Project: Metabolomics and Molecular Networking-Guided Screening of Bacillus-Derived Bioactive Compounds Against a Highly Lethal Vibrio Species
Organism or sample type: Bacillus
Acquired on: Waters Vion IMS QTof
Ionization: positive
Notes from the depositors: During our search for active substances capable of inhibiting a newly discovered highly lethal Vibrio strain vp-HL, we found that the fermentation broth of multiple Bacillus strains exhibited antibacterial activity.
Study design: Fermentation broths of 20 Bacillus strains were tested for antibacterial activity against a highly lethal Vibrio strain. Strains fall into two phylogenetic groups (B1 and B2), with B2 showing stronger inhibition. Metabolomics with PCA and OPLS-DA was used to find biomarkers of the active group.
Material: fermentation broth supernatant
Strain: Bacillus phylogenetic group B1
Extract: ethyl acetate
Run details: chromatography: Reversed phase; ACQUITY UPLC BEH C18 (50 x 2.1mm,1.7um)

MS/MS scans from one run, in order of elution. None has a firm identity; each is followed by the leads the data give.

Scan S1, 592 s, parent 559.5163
254.2478 | 172 C16H32NO+ / 256.2636 | 441 C16H34NO+ / 281.2940 | 68 C18H37N2+ /
282.2793 | 576 C18H36NO+ / 283.2637 | 589 C18H35O2+ / 327.0780 | 30 /
411.1885 | 35 / 437.1862 | 78 / 438.1907 | 31 /
512.5030 | 361 / 531.4855 | 218 C32H64N2NaO2+ / 559.5165 | 1000 C34H68N2NaO2+ precursor
Identity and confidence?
Best ion formula, uncertain: C34H68N2NaO2+. This ion alone may not settle the call. Confidence 0.73.

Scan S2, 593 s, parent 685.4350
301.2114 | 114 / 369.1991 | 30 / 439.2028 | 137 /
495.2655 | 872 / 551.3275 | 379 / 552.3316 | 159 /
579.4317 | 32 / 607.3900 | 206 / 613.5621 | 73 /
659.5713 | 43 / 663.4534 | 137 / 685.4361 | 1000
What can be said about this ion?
[M+Na]+ of C42H63O4P; best candidate, uncertain: Tris(2,4-di-tert-butylphenyl)phosphate, CC(C)(C)c1ccc(OP(=O)(Oc2ccc(C(C)(C)C)cc2C(C)(C)C)Oc2ccc(C(C)(C)C)cc2C(C)(C)C)c(C(C)(C)C)c1. Confidence 0.61.
Chance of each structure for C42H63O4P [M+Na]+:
Tris(2,4-di-tert-butylphenyl)phosphate, CC(C)(C)c1ccc(OP(=O)(Oc2ccc(C(C)(C)C)cc2C(C)(C)C)Oc2ccc(C(C)(C)C)cc2C(C)(C)C)c(C(C)(C)C)c1, p=61%
tris(3,5-ditert-butylphenyl) phosphate, CC(C)(C)c1cc(OP(=O)(Oc2cc(C(C)(C)C)cc(C(C)(C)C)c2)Oc2cc(C(C)(C)C)cc(C(C)(C)C)c2)cc(C(C)(C)C)c1, p=5%
none of these, p=34%

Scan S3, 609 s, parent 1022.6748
455.2870 | 125 / 465.3321 | 34 / 483.3441 | 68 /
568.3706 | 46 / 578.4173 | 39 / 596.4259 | 88 /
667.4371 | 122 / 671.4362 | 33 / 685.4457 | 1000 /
691.5069 | 33 / 709.5102 | 102 / 806.5256 | 36 /
808.5811 | 43 / 877.6024 | 57 / 905.5973 | 82 /
923.6078 | 69 C47H83N6O12+ / 937.6199 | 133 C48H85N6O12+ / 1008.6958 | 79 /
1018.6788 | 441
Identity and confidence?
Likely Surfactin B, CC(C)CCCCCCCCC1CC(=O)NC(CCC(=O)O)C(=O)NC(CC(C)C)C(=O)NC(CC(C)C)C(=O)NC(C(C)C)C(=O)NC(CC(=O)O)C(=O)NC(CC(C)C)C(=O)NC(CC(C)C)C(=O)O1 or a close isomer (C52H91N7O13, [M+H]+). Confidence 0.87.

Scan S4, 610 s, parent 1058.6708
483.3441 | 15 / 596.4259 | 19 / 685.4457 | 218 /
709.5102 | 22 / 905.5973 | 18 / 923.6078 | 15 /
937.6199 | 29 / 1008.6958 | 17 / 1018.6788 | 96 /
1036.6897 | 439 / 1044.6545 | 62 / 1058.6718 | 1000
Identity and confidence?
Best ion formula, uncertain: C53H93N7NaO13+.
